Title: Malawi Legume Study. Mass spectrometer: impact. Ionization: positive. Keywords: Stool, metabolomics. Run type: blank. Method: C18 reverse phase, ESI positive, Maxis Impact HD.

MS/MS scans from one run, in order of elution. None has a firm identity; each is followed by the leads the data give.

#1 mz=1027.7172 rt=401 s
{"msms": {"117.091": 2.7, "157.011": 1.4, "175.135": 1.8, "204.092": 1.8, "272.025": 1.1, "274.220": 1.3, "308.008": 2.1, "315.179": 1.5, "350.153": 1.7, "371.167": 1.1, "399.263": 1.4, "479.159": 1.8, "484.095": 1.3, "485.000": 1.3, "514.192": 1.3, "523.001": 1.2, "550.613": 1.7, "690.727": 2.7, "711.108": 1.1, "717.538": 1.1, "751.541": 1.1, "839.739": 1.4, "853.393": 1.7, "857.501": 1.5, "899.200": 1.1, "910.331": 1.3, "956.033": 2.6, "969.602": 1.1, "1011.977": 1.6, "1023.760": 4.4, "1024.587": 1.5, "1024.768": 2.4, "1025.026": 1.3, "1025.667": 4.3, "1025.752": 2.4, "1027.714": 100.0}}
Best ion formula, uncertain: C51H104NaO18+. This ion alone may not settle the call.

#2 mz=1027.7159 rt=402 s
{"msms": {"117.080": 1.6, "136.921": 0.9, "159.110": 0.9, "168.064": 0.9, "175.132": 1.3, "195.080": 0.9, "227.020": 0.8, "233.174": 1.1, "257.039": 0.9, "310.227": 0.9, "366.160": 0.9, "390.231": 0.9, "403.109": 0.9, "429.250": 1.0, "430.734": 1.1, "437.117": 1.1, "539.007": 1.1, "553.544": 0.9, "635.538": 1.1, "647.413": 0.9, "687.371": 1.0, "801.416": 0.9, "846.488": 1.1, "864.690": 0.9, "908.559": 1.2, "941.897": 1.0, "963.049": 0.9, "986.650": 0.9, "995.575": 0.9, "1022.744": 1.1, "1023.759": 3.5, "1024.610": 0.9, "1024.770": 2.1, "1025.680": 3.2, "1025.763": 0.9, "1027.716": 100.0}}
Best ion formula, uncertain: C51H104NaO18+. This ion alone may not settle the call.

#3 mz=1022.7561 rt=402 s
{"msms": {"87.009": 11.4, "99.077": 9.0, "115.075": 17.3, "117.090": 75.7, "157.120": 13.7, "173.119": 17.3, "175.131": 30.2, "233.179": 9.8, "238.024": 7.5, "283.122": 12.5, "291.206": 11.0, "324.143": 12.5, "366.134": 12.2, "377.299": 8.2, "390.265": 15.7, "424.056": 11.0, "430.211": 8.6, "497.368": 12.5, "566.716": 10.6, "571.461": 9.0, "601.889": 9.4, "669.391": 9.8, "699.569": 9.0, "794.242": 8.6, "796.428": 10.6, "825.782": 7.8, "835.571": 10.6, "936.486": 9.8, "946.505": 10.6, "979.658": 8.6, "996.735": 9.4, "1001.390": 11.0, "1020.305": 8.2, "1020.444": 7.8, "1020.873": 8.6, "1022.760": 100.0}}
Best ion formula, uncertain: C51H108NO18+. This ion alone may not settle the call.

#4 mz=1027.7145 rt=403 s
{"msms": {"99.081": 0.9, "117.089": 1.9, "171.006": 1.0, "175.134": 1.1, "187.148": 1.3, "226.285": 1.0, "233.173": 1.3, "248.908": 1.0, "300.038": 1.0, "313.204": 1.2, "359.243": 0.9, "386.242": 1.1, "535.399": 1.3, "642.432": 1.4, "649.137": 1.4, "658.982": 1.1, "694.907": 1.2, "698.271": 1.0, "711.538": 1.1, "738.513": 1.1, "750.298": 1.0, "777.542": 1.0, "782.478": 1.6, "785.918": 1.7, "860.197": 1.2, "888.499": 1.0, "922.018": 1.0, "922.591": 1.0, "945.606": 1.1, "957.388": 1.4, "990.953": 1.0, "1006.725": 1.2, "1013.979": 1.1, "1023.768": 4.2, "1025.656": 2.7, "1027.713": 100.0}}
Best ion formula, uncertain: C51H104NaO18+. This ion alone may not settle the call.

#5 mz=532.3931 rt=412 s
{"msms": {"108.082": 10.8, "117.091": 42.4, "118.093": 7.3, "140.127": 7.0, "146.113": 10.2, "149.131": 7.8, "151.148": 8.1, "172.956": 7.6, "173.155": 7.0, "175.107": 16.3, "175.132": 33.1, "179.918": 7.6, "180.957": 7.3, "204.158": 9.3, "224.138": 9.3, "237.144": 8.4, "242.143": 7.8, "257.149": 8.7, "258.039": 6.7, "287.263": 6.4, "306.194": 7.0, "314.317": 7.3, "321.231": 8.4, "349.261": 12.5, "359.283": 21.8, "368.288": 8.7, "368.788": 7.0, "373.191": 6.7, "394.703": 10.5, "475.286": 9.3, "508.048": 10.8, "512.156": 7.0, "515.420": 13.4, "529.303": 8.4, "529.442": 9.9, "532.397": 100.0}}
Low-mass fragments fit 173.155 C10H21O2+, 151.148 C11H19+, 108.082 C7H10N+.

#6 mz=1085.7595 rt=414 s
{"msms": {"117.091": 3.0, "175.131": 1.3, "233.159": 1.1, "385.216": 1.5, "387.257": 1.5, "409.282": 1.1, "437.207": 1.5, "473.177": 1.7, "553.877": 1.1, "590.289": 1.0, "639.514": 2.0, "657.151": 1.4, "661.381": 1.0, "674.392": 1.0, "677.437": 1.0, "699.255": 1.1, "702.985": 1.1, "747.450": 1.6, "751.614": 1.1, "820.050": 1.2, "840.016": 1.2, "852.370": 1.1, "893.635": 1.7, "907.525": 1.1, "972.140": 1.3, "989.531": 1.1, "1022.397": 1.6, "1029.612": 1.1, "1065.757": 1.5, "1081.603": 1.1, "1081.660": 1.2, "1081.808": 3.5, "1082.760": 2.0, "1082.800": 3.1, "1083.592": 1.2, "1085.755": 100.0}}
Best ion formula, uncertain: C54H110NaO19+. This ion alone may not settle the call.

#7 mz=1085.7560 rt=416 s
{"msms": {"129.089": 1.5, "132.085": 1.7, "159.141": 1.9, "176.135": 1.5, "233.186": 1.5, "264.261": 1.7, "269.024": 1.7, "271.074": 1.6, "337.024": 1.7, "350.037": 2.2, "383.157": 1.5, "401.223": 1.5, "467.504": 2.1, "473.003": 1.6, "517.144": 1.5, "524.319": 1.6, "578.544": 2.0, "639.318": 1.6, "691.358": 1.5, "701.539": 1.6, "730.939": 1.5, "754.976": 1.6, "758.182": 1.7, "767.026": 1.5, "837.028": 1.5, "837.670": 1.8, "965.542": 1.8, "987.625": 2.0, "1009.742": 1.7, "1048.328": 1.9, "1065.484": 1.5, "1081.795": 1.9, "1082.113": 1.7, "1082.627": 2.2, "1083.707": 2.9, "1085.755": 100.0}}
Best ion formula, uncertain: C54H110NaO19+. This ion alone may not settle the call.

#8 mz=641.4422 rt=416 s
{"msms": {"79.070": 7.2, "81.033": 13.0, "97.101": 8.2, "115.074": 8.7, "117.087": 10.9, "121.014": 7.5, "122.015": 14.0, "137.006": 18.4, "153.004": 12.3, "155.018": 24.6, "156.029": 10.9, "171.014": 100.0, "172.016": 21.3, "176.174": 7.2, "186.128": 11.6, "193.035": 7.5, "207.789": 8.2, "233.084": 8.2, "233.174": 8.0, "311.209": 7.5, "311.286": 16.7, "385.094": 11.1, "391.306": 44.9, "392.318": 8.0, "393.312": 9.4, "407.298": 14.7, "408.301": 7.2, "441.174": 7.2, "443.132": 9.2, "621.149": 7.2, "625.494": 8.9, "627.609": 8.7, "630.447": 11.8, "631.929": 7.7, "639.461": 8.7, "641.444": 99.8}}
Low-mass fragments fit 97.101 C7H13+.

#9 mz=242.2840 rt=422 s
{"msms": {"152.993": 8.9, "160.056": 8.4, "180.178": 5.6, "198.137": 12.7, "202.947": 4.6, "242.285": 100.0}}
Best ion formula, uncertain: C16H36N+.

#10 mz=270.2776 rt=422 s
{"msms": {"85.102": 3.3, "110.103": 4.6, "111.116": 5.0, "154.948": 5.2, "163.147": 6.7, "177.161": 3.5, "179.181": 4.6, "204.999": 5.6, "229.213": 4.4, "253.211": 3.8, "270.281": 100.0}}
Best ion formula, uncertain: C17H36NO+. This scan alone may not settle the call.

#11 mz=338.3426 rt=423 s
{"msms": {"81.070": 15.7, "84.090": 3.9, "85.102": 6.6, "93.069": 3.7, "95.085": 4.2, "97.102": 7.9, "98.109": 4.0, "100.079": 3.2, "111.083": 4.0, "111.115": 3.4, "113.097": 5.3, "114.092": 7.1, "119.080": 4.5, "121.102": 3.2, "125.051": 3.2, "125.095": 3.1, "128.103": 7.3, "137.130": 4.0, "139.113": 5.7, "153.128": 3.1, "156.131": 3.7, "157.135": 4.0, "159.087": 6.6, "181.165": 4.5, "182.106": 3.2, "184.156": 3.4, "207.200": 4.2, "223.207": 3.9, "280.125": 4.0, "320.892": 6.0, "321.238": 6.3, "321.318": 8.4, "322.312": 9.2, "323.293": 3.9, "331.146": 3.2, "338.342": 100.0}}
Best ion formula, uncertain: C22H44NO+.

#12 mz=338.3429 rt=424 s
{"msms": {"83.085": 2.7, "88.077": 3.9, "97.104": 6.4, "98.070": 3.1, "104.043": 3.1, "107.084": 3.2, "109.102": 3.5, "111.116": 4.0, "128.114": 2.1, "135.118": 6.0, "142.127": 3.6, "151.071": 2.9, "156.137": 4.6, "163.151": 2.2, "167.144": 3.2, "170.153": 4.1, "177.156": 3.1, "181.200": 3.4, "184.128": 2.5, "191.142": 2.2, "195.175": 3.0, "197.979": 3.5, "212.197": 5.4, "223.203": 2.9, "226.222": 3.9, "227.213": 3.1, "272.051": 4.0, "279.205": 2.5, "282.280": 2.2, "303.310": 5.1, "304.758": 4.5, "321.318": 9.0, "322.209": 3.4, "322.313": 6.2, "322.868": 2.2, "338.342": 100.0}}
Best ion formula, uncertain: C22H44NO+.

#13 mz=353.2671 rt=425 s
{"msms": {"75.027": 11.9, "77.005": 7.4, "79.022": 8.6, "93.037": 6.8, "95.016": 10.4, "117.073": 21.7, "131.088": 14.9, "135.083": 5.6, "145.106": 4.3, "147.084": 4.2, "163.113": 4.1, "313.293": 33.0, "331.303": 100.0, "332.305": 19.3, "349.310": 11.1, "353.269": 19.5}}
Best ion formula, uncertain: C21H37O4+. This scan alone may not settle the call. Some main peaks are unassigned, so the spectrum may be mixed.

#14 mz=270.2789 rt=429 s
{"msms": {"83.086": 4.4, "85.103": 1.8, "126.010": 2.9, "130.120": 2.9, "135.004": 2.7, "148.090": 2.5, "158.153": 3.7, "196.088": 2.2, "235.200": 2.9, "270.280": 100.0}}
Best ion formula, uncertain: C17H36NO+.

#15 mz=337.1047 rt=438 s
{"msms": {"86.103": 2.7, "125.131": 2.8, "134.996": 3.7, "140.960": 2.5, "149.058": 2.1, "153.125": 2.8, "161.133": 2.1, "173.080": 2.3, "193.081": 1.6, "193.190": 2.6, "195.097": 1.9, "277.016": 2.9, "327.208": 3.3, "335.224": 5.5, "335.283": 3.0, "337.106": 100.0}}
Best ion formula, uncertain: C18H18NaO5+. This ion alone may not settle the call.

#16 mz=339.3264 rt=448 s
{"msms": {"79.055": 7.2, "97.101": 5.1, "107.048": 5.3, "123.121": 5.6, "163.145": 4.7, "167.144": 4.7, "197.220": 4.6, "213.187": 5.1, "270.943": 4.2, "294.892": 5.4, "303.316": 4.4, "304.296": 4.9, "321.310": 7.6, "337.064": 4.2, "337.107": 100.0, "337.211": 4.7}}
Best ion formula, uncertain: C22H43O2+. Some main peaks are unassigned, so the spectrum may be mixed.
